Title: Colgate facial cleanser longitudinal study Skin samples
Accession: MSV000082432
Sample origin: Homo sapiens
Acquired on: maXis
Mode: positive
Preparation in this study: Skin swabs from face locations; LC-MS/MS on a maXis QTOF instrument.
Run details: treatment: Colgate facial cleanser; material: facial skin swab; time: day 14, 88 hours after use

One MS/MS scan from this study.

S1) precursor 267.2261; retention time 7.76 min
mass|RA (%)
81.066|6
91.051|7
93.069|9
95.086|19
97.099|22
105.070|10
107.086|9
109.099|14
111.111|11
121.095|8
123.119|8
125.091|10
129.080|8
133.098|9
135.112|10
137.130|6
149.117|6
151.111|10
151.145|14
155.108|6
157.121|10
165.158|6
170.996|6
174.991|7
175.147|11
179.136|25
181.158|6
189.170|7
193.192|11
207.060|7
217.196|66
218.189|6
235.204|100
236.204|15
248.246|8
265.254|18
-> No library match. Formula: undetermined. Fragments with one fitting formula: 149.117 C7H17O3+, 135.112 C5H15N2O2+.
